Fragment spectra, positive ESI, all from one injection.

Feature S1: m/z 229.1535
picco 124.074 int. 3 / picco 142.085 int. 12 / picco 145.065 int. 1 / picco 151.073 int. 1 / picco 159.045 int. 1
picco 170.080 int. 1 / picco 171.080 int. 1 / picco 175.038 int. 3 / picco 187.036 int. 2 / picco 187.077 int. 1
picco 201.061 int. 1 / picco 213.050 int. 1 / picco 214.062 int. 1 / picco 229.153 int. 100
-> Ion formula probably C11H21N2O3+. Estimated probability 0.86. It comes off at 0.6 min.
Peak assignments: 124.074 = C7H10NO+ | 142.085 = C7H12NO2+ (C4H9NO lost) | 151.073 = C9H11O2+ (C2H10N2O lost) | 170.080 = C8H12NO3+ (C3H9N lost) | 229.153 = C11H21N2O3+ precursor

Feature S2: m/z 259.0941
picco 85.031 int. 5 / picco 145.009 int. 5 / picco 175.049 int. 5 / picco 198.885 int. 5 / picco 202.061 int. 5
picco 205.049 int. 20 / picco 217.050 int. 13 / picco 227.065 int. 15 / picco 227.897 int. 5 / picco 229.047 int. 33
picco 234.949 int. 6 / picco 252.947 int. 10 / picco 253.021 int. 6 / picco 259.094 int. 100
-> The ion is C15H15O4+. This scan alone may not settle the call. It comes off at 0.8 min.

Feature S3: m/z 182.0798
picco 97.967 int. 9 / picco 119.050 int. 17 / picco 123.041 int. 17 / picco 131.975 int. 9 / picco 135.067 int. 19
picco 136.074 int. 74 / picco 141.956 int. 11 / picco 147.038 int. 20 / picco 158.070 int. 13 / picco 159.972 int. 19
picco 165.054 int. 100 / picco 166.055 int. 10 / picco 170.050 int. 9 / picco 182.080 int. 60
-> C9H12NO3+; most likely C9H11NO3 as [M+H]+. No structure assigned. This scan alone may not settle the call. Estimated probability 0.91. It comes off at 0.5 min.
Chance of each structure for C9H11NO3 [M+H]+: Tyrosine, NC(Cc1ccc(O)cc1)C(=O)O (0.31) | o-Tyrosine, NC(Cc1ccccc1O)C(=O)O (0.06) | 3-Hydroxyphenylalanine, NC(Cc1cccc(O)c1)C(=O)O (0.03) | not listed (0.60)
Peak assignments: 136.074 = C8H10NO+ (CH2O2 lost) | 165.054 = C9H9O3+ (NH3 lost) | 182.080 = C9H12NO3+ precursor

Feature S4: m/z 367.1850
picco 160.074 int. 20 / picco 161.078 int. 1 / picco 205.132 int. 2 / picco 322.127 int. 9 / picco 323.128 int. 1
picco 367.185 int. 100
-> Tentatively CN(C)CCc1c[nH]c2ccc(OC3OC(CO)C(O)C(O)C3O)cc12 or a related isomer (C18H26N2O6, [M+H]+). Estimated probability 0.54. It comes off at 0.7 min.
Chance of each structure for C18H26N2O6 [M+H]+: CN(C)CCc1c[nH]c2ccc(OC3OC(CO)C(O)C(O)C3O)cc12 (0.54) | CN(C)CCc1c[nH]c2cc(OC3OC(CO)C(O)C(O)C3O)ccc12 (0.18) | not listed (0.28)
Peak assignments: 160.074 = C10H10NO+ | 205.132 = C12H17N2O+ | 322.127 = C16H20NO6+ (C2H7N lost) | 367.185 = C18H27N2O6+ precursor

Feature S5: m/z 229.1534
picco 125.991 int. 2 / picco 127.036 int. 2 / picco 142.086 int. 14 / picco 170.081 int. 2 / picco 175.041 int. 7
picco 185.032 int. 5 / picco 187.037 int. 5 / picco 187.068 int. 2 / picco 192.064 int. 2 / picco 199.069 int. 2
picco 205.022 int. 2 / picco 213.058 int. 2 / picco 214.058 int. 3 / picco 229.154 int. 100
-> Ion formula probably C11H21N2O3+. This scan alone may not settle the call. It comes off at 0.4 min.

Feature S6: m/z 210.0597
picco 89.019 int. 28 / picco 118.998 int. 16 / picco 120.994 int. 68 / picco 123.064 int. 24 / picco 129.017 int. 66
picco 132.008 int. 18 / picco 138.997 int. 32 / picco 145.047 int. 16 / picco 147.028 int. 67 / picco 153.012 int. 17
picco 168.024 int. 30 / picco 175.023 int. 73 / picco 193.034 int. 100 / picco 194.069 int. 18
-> Ion formula probably C6H12NO7+. It comes off at 0.4 min.

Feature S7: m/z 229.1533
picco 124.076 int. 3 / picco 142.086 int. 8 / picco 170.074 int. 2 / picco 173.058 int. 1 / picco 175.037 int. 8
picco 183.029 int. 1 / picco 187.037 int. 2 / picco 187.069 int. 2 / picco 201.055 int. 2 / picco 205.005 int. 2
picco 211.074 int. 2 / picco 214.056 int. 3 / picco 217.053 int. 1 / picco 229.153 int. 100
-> Ion formula probably C11H21N2O3+. This scan alone may not settle the call. It comes off at 0.4 min.

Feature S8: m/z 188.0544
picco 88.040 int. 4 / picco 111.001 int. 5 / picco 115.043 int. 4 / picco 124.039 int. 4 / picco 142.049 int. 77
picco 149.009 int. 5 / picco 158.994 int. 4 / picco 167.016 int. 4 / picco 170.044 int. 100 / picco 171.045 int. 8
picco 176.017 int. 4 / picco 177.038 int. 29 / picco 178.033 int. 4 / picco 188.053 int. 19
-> The ion is C7H10NO5+. Likely class: Carboxylic acids and derivatives. This scan alone may not settle the call. Estimated probability 0.98. It comes off at 0.4 min.
Chance of each structure for C7H9NO5 [M+H]+: Macpca, O=C(O)CC(=O)NC1(C(=O)O)CC1 (0.22) | not listed (0.78)
Peak assignments: 124.039 = C6H6NO2+ (CH2O2 + H2O lost) | 142.049 = C6H8NO3+ (CH2O2 lost) | 170.044 = C7H8NO4+ (H2O lost) | 188.053 = C7H10NO5+ precursor

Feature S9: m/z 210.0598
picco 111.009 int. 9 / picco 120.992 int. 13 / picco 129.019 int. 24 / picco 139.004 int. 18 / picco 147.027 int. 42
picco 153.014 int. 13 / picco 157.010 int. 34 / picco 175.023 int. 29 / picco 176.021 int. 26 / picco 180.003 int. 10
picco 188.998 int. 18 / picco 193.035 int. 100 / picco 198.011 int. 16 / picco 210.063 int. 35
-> The ion is C6H12NO7+. It comes off at 0.4 min.

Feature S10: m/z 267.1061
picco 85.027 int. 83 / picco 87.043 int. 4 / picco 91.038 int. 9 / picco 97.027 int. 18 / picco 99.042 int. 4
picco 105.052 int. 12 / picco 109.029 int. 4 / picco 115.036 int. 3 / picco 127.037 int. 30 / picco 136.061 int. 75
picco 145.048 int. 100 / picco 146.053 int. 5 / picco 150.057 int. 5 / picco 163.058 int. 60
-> Ion formula probably C10H19O8+. Estimated probability 0.57. It comes off at 0.6 min.
Peak assignments: 85.027 = C4H5O2+ | 87.043 = C4H7O2+ | 91.038 = C3H7O3+ | 97.027 = C5H5O2+ | 105.052 = C4H9O3+ | 127.037 = C6H7O3+ | 145.048 = C6H9O4+ | 163.058 = C6H11O5+

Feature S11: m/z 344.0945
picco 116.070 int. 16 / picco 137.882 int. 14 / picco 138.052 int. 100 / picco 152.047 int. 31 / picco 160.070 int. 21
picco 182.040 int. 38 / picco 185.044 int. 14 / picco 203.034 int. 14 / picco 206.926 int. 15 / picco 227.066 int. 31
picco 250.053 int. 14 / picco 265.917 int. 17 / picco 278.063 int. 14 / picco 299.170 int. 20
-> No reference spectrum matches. No confident formula. Losses from the precursor: C6H10O5 to 182.040. By mass alone: 116.070 C5H10NO2+. It comes off at 0.8 min.

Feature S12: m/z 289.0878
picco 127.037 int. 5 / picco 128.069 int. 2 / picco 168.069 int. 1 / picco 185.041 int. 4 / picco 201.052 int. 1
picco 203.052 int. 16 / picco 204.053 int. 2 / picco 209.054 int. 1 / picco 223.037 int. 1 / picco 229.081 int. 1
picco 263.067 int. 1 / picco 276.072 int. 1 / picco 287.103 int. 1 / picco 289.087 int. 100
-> C10H18NaO8+; most likely C10H18O8 as [M+Na]+. No structure assigned. This scan alone may not settle the call. Estimated probability 0.91. It comes off at 0.6 min.
Chance of each structure for C10H18O8 [M+Na]+: CC(C)(OC1OC(CO)C(O)C(O)C1O)C(=O)O (0.17) | not listed (0.83)
Peak assignments: 127.037 = C4H8NaO3+ | 185.041 = C6H10NaO5+ | 289.087 = C10H18NaO8+ precursor

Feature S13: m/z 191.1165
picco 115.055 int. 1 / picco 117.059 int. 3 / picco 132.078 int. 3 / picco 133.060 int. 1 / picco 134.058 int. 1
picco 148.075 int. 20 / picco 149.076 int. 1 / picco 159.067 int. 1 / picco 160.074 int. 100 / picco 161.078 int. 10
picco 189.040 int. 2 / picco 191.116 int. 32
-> [M+H]+ of C11H14N2O, probably N-Methylserotonin, CNCCc1c[nH]c2ccc(O)cc12. Likely class: Indoles and derivatives. Estimated probability 0.78. It comes off at 0.8 min.
Chance of each structure for C11H14N2O [M+H]+: N-Methylserotonin, CNCCc1c[nH]c2ccc(O)cc12 (0.78) | not listed (0.22)
Peak assignments: 148.075 = C9H10NO+ (C2H5N lost) | 160.074 = C10H10NO+ (CH5N lost) | 191.116 = C11H15N2O+ precursor

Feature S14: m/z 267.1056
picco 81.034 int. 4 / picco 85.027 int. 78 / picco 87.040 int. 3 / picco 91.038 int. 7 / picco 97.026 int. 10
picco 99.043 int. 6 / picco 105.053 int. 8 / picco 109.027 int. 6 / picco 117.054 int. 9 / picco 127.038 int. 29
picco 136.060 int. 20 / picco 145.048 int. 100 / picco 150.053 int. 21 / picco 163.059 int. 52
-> Ion formula probably C10H19O8+. Estimated probability 0.57. It comes off at 0.6 min.
Peak assignments: 85.027 = C4H5O2+ | 91.038 = C3H7O3+ | 97.026 = C5H5O2+ | 99.043 = C5H7O2+ | 105.053 = C4H9O3+ | 109.027 = C6H5O2+ | 117.054 = C5H9O3+ | 127.038 = C6H7O3+ | 145.048 = C6H9O4+ | 163.059 = C6H11O5+

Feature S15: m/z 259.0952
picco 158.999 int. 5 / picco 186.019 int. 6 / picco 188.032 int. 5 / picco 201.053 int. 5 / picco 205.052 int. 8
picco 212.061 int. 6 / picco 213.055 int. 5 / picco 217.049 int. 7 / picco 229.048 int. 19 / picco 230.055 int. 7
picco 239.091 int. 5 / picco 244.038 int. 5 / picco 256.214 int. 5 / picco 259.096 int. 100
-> Ion formula probably C15H15O4+. It comes off at 0.6 min.

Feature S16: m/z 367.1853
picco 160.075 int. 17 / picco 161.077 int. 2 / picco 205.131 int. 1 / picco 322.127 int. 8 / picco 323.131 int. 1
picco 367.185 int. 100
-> Tentatively CN(C)CCc1c[nH]c2ccc(OC3OC(CO)C(O)C(O)C3O)cc12 or a related isomer (C18H26N2O6, [M+H]+). Estimated probability 0.54. It comes off at 0.7 min.
Chance of each structure for C18H26N2O6 [M+H]+: CN(C)CCc1c[nH]c2ccc(OC3OC(CO)C(O)C(O)C3O)cc12 (0.54) | CN(C)CCc1c[nH]c2cc(OC3OC(CO)C(O)C(O)C3O)ccc12 (0.18) | not listed (0.28)
Peak assignments: 160.075 = C10H10NO+ | 205.131 = C12H17N2O+ | 322.127 = C16H20NO6+ (C2H7N lost) | 367.185 = C18H27N2O6+ precursor

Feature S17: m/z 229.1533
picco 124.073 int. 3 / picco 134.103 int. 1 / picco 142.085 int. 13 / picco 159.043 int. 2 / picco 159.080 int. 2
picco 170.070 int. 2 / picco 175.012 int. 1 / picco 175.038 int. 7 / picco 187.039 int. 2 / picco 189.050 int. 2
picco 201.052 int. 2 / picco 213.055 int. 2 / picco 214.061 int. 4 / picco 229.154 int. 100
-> Ion formula probably C11H21N2O3+. This scan alone may not settle the call. It comes off at 0.6 min.

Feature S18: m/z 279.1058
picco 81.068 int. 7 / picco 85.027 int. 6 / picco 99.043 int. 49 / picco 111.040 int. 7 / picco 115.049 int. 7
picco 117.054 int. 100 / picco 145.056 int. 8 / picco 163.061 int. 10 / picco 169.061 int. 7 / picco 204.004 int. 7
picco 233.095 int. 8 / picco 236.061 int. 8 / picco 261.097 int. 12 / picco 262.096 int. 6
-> C11H19O8+; most likely C11H18O8 as [M+H]+. No structure assigned. Estimated probability 0.84. It comes off at 0.7 min.
Peak assignments: 81.068 = C6H9+ | 85.027 = C4H5O2+ | 99.043 = C5H7O2+ | 117.054 = C5H9O3+

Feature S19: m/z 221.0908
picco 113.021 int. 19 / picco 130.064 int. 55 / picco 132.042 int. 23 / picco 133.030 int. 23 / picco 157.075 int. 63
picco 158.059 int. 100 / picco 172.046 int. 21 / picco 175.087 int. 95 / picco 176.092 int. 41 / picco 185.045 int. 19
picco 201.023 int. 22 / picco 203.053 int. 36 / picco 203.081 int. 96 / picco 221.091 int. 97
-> C11H13N2O3+; most likely C11H12N2O3 as [M+H]+. No structure assigned. Estimated probability 0.72. It comes off at 0.6 min.
Peak assignments: 113.021 = C5H5O3+ | 130.064 = C9H8N+ (C2H5NO3 lost) | 132.042 = C8H6NO+ (C3H7NO2 lost) | 157.075 = C10H9N2+ (CH2O2 + H2O lost) | 158.059 = C10H8NO+ (CH5NO2 lost) | 203.081 = C11H11N2O2+ (H2O lost) | 221.091 = C11H13N2O3+ precursor

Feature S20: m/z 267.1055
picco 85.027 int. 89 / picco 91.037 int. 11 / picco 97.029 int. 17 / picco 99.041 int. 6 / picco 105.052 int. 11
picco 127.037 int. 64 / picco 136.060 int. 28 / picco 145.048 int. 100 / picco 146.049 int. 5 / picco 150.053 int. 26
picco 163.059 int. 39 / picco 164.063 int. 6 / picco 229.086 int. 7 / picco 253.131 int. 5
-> Ion formula probably C10H19O8+. This scan alone may not settle the call. Estimated probability 0.88. It comes off at 0.6 min.
Peak assignments: 85.027 = C4H5O2+ | 105.052 = C4H9O3+ | 127.037 = C6H7O3+ | 145.048 = C6H9O4+ | 163.059 = C6H11O5+

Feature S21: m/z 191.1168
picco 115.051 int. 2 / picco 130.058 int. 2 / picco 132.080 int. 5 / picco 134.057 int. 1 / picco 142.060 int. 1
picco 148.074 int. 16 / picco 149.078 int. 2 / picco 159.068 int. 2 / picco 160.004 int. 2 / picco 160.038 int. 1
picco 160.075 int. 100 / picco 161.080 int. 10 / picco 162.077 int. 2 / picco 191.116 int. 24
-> [M+H]+ of C11H14N2O, probably N-Methylserotonin, CNCCc1c[nH]c2ccc(O)cc12. Likely class: Indoles and derivatives. Estimated probability 0.77. It comes off at 0.8 min.
Chance of each structure for C11H14N2O [M+H]+: N-Methylserotonin, CNCCc1c[nH]c2ccc(O)cc12 (0.77) | not listed (0.23)
Peak assignments: 132.080 = C9H10N+ (C2H5NO lost) | 148.074 = C9H10NO+ (C2H5N lost) | 160.075 = C10H10NO+ (CH5N lost) | 191.116 = C11H15N2O+ precursor

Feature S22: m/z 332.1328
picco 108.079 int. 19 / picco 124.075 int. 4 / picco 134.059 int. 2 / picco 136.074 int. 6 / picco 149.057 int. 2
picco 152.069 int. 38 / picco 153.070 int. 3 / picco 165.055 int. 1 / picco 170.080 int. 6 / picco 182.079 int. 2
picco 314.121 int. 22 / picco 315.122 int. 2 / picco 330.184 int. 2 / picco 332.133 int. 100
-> Tentatively Pyridoxine + O-Hex, Cc1ncc(COC2OC(CO)C(O)C(O)C2O)c(CO)c1O or a related isomer (C14H21NO8, [M+H]+). Estimated probability 0.66. It comes off at 0.4 min.
Chance of each structure for C14H21NO8 [M+H]+: Pyridoxine + O-Hex, Cc1ncc(COC2OC(CO)C(O)C(O)C2O)c(CO)c1O (0.23) | Cc1ncc(COCC2OC(O)C(O)C(O)C2O)c(CO)c1O (0.06) | Cc1ncc(COC2(CO)OC(CO)C(O)C2O)c(CO)c1O (0.04) | not listed (0.67)
Peak assignments: 108.079 = C7H10N+ | 124.075 = C7H10NO+ | 134.059 = C8H8NO+ | 136.074 = C8H10NO+ | 149.057 = C9H9O2+ | 152.069 = C8H10NO2+ | 170.080 = C8H12NO3+ | 182.079 = C9H12NO3+ | 314.121 = C14H20NO7+ (H2O lost) | 332.133 = C14H22NO8+ precursor

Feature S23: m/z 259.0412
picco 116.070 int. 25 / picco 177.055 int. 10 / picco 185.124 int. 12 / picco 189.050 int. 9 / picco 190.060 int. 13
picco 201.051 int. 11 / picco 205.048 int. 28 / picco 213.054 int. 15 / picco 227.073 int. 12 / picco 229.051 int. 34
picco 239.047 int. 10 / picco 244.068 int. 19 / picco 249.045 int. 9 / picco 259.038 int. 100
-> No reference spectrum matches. No confident formula. It comes off at 0.8 min.

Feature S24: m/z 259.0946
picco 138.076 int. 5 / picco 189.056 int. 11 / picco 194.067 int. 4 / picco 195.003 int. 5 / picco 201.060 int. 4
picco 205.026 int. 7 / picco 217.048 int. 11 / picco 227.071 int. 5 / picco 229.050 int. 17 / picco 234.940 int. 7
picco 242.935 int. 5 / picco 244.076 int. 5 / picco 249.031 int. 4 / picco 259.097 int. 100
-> The ion is C15H15O4+. This scan alone may not settle the call. It comes off at 0.6 min.

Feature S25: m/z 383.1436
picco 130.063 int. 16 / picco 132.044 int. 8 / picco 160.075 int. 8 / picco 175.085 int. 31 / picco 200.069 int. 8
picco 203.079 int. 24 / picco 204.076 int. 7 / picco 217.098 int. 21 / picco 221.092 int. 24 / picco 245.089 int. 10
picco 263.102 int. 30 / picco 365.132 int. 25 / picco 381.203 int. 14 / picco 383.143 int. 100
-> C17H23N2O8+; most likely C17H22N2O8 as [M+H]+. No structure assigned. Estimated probability 0.89. It comes off at 0.7 min.
Peak assignments: 130.063 = C9H8N+ | 132.044 = C8H6NO+ | 160.075 = C10H10NO+ | 175.085 = C10H11N2O+ | 200.069 = C12H10NO2+ | 203.079 = C11H11N2O2+ | 221.092 = C11H13N2O3+ | 245.089 = C13H13N2O3+ | 263.102 = C13H15N2O4+ | 365.132 = C17H21N2O7+ (H2O lost) | 383.143 = C17H23N2O8+ precursor

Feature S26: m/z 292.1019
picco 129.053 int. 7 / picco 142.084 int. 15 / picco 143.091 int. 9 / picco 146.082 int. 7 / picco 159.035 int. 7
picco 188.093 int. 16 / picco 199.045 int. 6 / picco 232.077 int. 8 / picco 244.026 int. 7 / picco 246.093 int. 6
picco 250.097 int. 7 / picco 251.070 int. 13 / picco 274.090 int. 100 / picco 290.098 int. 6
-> Ion formula probably C11H18NO8+. Estimated probability 0.87. It comes off at 0.7 min.
Chance of each structure for C11H17NO8 [M+H]+: 5-N-Acetyl-2-deoxy-2,3-didehydro-neuraminic acid, CC(=O)NC1C(O)C=C(C(=O)O)OC1C(O)C(O)CO (0.32) | not listed (0.68)
Peak assignments: 129.053 = C6H9O3+ | 142.084 = C7H12NO2+ | 246.093 = C10H16NO6+ (CH2O2 lost) | 274.090 = C11H16NO7+ (H2O lost)

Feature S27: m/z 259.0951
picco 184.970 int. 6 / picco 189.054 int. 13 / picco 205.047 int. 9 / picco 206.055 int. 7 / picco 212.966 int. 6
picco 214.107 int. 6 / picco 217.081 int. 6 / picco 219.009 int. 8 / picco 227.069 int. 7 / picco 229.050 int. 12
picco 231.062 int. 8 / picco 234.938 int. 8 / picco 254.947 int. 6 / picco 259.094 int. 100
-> The ion is C15H15O4+. It comes off at 0.7 min.

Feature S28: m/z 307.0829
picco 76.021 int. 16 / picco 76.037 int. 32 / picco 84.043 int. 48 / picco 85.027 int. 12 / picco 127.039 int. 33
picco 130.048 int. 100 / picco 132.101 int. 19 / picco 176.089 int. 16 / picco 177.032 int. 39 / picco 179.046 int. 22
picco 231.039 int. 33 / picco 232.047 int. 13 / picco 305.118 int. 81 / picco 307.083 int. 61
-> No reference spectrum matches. No confident formula. By mass alone: 76.037 C2H6NO2+. It comes off at 0.4 min.

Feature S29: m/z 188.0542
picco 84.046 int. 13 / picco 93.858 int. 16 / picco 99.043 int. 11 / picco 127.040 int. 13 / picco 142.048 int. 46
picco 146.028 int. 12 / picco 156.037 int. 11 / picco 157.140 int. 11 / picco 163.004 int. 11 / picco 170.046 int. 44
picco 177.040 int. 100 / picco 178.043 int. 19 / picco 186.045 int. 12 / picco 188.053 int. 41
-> The ion is C7H10NO5+. This scan alone may not settle the call. Much of the strong signal is not assigned to this ion. It comes off at 0.5 min.

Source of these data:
Organism or sample type: Citrus sinensis
MS platform: maXis 4G
Preparation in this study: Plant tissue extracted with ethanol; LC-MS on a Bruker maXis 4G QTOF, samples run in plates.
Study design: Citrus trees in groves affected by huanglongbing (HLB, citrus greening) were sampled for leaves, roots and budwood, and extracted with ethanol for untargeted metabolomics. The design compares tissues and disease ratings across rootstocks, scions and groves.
Strain: Parson Brown
Genotype: rootstock: Sour Orange
Health: Survivor
Hlb disease rating: 2.5
Material: Roots
Study: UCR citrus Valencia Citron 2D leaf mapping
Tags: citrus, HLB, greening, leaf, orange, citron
